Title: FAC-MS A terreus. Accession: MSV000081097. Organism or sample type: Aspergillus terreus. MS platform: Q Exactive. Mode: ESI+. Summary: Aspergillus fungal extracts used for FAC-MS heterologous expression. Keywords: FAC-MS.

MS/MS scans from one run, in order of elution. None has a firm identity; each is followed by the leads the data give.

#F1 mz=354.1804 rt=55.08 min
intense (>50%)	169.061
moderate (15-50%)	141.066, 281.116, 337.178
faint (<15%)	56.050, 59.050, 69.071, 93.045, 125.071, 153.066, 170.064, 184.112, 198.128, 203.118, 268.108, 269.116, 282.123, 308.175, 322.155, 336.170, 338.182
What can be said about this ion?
Low-mass fragments fit 169.061 C7H9N2O3+, 153.066 C7H9N2O2+, 141.066 C6H9N2O2+. No confident formula. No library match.

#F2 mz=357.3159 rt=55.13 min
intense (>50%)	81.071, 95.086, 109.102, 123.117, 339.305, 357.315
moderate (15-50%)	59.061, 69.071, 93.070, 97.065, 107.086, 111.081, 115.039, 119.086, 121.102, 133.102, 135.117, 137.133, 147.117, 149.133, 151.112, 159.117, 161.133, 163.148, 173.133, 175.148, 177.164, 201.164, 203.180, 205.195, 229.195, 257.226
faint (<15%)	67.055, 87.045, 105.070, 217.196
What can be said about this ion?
Low-mass fragments fit 173.133 C13H17+, 163.148 C12H19+, 161.133 C12H17+, 159.117 C12H15+, 151.112 C10H15O+, 149.133 C11H17+, 147.117 C11H15+, 137.133 C10H17+, 135.117 C10H15+, 133.102 C10H13+, 123.117 C9H15+, 121.102 C9H13+, 119.086 C9H11+, 115.039 C5H7O3+, 111.081 C7H11O+, 109.102 C8H13+, 107.086 C8H11+, 105.070 C8H9+, 97.065 C6H9O+, 95.086 C7H11+, 93.070 C7H9+. No confident formula. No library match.

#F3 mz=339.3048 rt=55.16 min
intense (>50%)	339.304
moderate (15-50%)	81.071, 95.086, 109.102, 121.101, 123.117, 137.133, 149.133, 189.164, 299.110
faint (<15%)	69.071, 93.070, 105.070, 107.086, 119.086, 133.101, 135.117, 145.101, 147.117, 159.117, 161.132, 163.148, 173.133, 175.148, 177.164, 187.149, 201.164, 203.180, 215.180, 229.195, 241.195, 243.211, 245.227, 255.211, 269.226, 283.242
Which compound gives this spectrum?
Low-mass fragments fit 173.133 C13H17+, 163.148 C12H19+, 161.132 C12H17+, 159.117 C12H15+, 149.133 C11H17+, 147.117 C11H15+, 145.101 C11H13+, 137.133 C10H17+, 135.117 C10H15+, 133.101 C10H13+, 123.117 C9H15+, 121.101 C9H13+, 119.086 C9H11+, 109.102 C8H13+, 107.086 C8H11+, 105.070 C8H9+, 95.086 C7H11+, 93.070 C7H9+. No confident formula. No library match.

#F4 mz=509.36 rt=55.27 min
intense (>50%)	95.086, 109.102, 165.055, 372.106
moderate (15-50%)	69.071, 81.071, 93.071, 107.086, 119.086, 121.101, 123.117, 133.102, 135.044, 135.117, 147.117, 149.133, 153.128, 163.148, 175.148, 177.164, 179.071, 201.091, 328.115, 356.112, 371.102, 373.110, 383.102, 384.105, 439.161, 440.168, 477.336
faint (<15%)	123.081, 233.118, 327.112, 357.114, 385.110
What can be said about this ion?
Low-mass fragments fit 163.148 C12H19+, 153.128 C10H17O+, 149.133 C11H17+, 147.117 C11H15+, 135.117 C10H15+, 133.102 C10H13+, 123.117 C9H15+, 123.081 C8H11O+, 121.101 C9H13+, 119.086 C9H11+, 109.102 C8H13+, 107.086 C8H11+, 95.086 C7H11+, 93.071 C7H9+. No confident formula. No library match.

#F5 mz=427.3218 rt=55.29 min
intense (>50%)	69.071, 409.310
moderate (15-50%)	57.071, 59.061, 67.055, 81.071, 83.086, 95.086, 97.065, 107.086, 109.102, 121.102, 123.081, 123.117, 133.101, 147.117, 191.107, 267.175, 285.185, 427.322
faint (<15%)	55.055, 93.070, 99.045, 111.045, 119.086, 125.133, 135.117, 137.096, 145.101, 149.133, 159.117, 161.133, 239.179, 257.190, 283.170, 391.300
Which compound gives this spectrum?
Low-mass fragments fit 161.133 C12H17+, 159.117 C12H15+, 149.133 C11H17+, 147.117 C11H15+, 145.101 C11H13+, 137.096 C9H13O+, 135.117 C10H15+, 133.101 C10H13+, 125.133 C9H17+, 123.117 C9H15+, 123.081 C8H11O+, 121.102 C9H13+, 119.086 C9H11+, 111.045 C6H7O2+, 109.102 C8H13+, 107.086 C8H11+, 99.045 C5H7O2+, 97.065 C6H9O+, 95.086 C7H11+, 93.070 C7H9+. No confident formula. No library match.

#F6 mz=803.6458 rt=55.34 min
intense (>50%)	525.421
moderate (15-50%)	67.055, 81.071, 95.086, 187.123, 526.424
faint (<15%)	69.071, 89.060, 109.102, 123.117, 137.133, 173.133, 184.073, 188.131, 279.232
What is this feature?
Low-mass fragments fit 109.102 C8H13+, 95.086 C7H11+. No confident formula. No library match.

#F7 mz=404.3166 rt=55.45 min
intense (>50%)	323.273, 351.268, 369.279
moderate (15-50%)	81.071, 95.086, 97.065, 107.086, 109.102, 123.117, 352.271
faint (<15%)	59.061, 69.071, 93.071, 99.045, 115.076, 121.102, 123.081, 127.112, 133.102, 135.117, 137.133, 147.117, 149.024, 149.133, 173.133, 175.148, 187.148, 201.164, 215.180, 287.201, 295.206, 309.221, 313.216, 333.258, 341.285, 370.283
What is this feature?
Low-mass fragments fit 173.133 C13H17+, 149.133 C11H17+, 147.117 C11H15+, 137.133 C10H17+, 135.117 C10H15+, 133.102 C10H13+, 127.112 C8H15O+, 123.117 C9H15+, 123.081 C8H11O+, 121.102 C9H13+, 115.076 C6H11O2+, 109.102 C8H13+, 107.086 C8H11+, 99.045 C5H7O2+, 97.065 C6H9O+, 95.086 C7H11+, 93.071 C7H9+. No confident formula. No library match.

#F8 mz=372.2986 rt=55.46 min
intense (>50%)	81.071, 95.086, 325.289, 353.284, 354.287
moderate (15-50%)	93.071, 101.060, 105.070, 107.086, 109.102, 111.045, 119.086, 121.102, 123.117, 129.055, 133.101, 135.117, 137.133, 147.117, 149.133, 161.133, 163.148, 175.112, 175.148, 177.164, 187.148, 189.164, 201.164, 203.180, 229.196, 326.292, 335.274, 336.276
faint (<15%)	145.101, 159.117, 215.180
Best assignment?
Low-mass fragments fit 163.148 C12H19+, 161.133 C12H17+, 159.117 C12H15+, 149.133 C11H17+, 147.117 C11H15+, 145.101 C11H13+, 137.133 C10H17+, 135.117 C10H15+, 133.101 C10H13+, 129.055 C6H9O3+, 123.117 C9H15+, 121.102 C9H13+, 119.086 C9H11+, 111.045 C6H7O2+, 109.102 C8H13+, 107.086 C8H11+, 105.070 C8H9+, 101.060 C5H9O2+, 95.086 C7H11+, 93.071 C7H9+. No confident formula. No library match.

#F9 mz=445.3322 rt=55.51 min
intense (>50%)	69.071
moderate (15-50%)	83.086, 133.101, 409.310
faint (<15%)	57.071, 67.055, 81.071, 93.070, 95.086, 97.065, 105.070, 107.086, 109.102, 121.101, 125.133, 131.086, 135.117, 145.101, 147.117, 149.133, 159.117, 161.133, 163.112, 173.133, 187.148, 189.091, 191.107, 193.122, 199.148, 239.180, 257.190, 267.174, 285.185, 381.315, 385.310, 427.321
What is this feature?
Low-mass fragments fit 161.133 C12H17+, 159.117 C12H15+, 149.133 C11H17+, 147.117 C11H15+, 145.101 C11H13+, 135.117 C10H15+, 133.101 C10H13+, 131.086 C10H11+, 125.133 C9H17+, 121.101 C9H13+, 109.102 C8H13+, 107.086 C8H11+, 95.086 C7H11+, 93.070 C7H9+, 83.086 C6H11+, 81.071 C6H9+. No confident formula. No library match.

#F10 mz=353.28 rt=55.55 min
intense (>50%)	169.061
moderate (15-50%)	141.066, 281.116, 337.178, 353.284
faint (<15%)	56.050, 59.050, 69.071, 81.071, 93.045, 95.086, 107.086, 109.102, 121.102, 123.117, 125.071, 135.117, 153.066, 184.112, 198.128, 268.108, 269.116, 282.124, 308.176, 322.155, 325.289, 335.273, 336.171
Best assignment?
Low-mass fragments fit 169.061 C7H9N2O3+, 153.066 C7H9N2O2+, 141.066 C6H9N2O2+, 95.086 C7H11+. No confident formula. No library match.

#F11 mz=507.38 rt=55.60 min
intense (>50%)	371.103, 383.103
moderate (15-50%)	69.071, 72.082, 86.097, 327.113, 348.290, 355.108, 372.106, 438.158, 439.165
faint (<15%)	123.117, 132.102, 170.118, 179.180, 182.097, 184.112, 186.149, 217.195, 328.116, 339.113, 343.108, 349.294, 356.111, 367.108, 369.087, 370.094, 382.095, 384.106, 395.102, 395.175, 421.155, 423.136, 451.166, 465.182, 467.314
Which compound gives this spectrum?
Low-mass fragments fit 132.102 C6H14NO2+, 86.097 C5H12N+. No confident formula. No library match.

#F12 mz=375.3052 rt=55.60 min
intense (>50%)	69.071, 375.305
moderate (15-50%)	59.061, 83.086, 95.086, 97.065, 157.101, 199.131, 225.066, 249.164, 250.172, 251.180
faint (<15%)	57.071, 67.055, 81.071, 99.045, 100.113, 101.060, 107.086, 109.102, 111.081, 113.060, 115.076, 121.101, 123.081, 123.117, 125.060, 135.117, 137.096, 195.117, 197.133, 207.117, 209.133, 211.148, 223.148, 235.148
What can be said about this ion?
Low-mass fragments fit 157.101 C12H13+, 137.096 C9H13O+, 135.117 C10H15+, 125.060 C7H9O2+, 123.117 C9H15+, 123.081 C8H11O+, 121.101 C9H13+, 115.076 C6H11O2+, 113.060 C6H9O2+, 111.081 C7H11O+, 109.102 C8H13+, 107.086 C8H11+, 101.060 C5H9O2+, 100.113 C6H14N+, 99.045 C5H7O2+, 97.065 C6H9O+, 95.086 C7H11+. No confident formula. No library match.

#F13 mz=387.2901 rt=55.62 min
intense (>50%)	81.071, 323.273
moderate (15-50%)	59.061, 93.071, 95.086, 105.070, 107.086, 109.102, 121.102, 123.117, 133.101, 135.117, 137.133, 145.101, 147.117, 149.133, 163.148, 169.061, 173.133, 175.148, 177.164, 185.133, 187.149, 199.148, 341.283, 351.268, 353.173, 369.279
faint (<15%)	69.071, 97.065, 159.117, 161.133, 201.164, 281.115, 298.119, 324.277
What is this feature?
Low-mass fragments fit 173.133 C13H17+, 169.061 C7H9N2O3+, 163.148 C12H19+, 161.133 C12H17+, 159.117 C12H15+, 149.133 C11H17+, 147.117 C11H15+, 145.101 C11H13+, 137.133 C10H17+, 135.117 C10H15+, 133.101 C10H13+, 123.117 C9H15+, 121.102 C9H13+, 109.102 C8H13+, 107.086 C8H11+, 105.070 C8H9+, 97.065 C6H9O+, 95.086 C7H11+, 93.071 C7H9+. No confident formula. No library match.

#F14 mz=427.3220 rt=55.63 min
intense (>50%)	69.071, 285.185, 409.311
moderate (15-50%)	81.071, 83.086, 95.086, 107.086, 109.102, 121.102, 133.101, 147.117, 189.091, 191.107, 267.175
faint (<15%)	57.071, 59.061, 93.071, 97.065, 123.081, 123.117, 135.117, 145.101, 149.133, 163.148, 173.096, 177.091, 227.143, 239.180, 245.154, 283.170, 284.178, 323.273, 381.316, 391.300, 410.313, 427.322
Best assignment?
Low-mass fragments fit 163.148 C12H19+, 149.133 C11H17+, 147.117 C11H15+, 145.101 C11H13+, 135.117 C10H15+, 133.101 C10H13+, 123.117 C9H15+, 123.081 C8H11O+, 121.102 C9H13+, 109.102 C8H13+, 107.086 C8H11+, 97.065 C6H9O+, 95.086 C7H11+. No confident formula. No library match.

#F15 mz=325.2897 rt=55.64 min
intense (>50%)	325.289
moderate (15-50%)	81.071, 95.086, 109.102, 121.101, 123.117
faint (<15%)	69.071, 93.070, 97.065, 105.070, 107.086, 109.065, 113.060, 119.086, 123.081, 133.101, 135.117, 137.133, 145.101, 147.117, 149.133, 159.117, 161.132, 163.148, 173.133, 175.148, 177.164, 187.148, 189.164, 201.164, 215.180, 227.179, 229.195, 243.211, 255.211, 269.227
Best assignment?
Low-mass fragments fit 173.133 C13H17+, 163.148 C12H19+, 161.132 C12H17+, 159.117 C12H15+, 149.133 C11H17+, 147.117 C11H15+, 145.101 C11H13+, 137.133 C10H17+, 135.117 C10H15+, 133.101 C10H13+, 123.117 C9H15+, 123.081 C8H11O+, 121.101 C9H13+, 119.086 C9H11+, 113.060 C6H9O2+, 109.102 C8H13+, 109.065 C7H9O+, 107.086 C8H11+, 105.070 C8H9+, 97.065 C6H9O+, 95.086 C7H11+, 93.070 C7H9+, 81.071 C6H9+. No confident formula. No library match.

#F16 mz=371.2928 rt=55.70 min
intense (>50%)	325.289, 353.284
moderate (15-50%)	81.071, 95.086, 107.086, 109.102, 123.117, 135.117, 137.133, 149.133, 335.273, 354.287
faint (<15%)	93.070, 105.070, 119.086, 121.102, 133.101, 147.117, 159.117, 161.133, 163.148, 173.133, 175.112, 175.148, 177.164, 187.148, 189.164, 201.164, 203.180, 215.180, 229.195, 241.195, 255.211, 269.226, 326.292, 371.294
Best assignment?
Low-mass fragments fit 173.133 C13H17+, 163.148 C12H19+, 161.133 C12H17+, 159.117 C12H15+, 149.133 C11H17+, 147.117 C11H15+, 137.133 C10H17+, 135.117 C10H15+, 133.101 C10H13+, 123.117 C9H15+, 121.102 C9H13+, 119.086 C9H11+, 109.102 C8H13+, 107.086 C8H11+, 105.070 C8H9+, 95.086 C7H11+, 93.070 C7H9+. No confident formula. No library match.
